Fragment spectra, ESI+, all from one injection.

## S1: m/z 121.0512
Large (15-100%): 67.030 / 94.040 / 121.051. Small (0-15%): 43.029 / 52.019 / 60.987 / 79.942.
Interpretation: [M+H]+ of C5H4N4, probably Purine, c1ncc2nc[nH]c2n1. Confidence 0.80.
Peak formulas, by exact mass: m/z 52.019 C3H2N+ (C2H3N3 lost) | m/z 67.030 C3H3N2+ (C2H2N2 lost) | m/z 94.040 C4H4N3+ (HCN lost) | m/z 121.051 precursor
Structure candidates for C5H4N4 [M+H]+, most likely first: 0.80 Purine, c1ncc2nc[nH]c2n1 | 0.04 4-aminopyrimidine-5-carbonitrile, N#Cc1cncnc1N | 0.03 1H-pyrrolo[2,3-d]imidazol-5-imine, N=C1C=c2[nH]cnc2=N1 | 0.13 not listed

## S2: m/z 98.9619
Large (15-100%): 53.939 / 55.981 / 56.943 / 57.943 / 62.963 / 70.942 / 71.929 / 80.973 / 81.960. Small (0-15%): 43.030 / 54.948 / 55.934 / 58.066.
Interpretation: Reads as inorganic or metal-containing ion. Confidence 0.80.

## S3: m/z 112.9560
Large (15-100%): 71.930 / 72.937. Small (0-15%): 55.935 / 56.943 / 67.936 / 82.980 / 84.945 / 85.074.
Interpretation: Reads as inorganic or metal-containing ion. Confidence 0.80.

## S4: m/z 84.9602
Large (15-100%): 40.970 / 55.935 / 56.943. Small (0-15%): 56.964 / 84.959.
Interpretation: Reads as inorganic or metal-containing ion. Confidence 0.80.

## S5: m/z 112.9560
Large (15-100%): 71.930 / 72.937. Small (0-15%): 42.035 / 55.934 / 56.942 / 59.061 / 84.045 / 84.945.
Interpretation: Reads as inorganic or metal-containing ion. Confidence 0.80.

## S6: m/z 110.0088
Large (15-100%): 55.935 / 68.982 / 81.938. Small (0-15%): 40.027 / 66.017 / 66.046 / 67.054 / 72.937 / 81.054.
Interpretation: Reads as inorganic or metal-containing ion. Confidence 0.80.

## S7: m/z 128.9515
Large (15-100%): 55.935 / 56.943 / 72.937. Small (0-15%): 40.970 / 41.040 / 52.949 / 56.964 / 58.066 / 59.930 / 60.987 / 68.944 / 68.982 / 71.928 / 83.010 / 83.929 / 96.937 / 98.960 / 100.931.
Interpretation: Reads as inorganic or metal-containing ion. Confidence 0.80.

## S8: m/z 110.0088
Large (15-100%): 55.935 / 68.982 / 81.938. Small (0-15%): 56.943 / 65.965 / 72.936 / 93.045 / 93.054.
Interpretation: Reads as inorganic or metal-containing ion. Confidence 0.80.

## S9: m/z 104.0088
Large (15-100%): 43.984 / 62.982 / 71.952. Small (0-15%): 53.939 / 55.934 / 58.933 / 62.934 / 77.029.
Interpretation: Reads as inorganic or metal-containing ion. Confidence 0.80.

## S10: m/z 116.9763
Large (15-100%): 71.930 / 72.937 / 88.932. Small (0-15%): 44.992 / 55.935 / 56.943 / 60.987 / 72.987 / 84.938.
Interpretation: Reads as inorganic or metal-containing ion. Confidence 0.80.

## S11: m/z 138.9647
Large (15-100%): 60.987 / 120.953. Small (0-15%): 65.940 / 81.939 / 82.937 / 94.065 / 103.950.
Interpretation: Reads as inorganic or metal-containing ion. Confidence 0.80.

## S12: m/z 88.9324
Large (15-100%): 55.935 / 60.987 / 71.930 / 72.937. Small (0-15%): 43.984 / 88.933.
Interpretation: Reads as inorganic or metal-containing ion. Confidence 0.80.

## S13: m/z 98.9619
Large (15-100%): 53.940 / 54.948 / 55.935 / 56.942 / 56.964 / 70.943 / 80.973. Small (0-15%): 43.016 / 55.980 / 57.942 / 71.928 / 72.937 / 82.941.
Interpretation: Reads as inorganic or metal-containing ion. Confidence 0.80.

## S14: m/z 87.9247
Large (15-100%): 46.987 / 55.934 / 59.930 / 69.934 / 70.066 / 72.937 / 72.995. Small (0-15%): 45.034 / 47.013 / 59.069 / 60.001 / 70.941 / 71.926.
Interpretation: Reads as inorganic or metal-containing ion. Confidence 0.80.

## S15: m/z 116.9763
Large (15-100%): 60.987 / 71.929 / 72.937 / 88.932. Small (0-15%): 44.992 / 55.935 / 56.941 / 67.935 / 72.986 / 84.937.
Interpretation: Reads as inorganic or metal-containing ion. Confidence 0.80.

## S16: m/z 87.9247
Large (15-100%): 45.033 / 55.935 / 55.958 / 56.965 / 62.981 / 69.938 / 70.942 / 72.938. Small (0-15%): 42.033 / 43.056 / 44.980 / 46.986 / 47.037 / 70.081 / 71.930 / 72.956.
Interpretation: Reads as inorganic or metal-containing ion. Confidence 0.80.

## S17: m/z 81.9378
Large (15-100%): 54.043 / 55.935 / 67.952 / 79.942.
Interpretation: Reads as inorganic or metal-containing ion. Confidence 0.65.

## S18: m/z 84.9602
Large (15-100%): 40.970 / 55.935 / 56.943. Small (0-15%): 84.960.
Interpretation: Reads as inorganic or metal-containing ion. Confidence 0.80.

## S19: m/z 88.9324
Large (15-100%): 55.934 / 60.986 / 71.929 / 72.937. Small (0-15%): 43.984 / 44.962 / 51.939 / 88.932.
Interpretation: Reads as inorganic or metal-containing ion. Confidence 0.80.

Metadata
Sample origin: Homo sapiens
Acquired on: 6545 Q-TOF LC/MS
Sample: dose: 50 uL injection
Dataset: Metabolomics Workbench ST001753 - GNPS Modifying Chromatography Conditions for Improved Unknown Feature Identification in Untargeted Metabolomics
Tags: GNPS
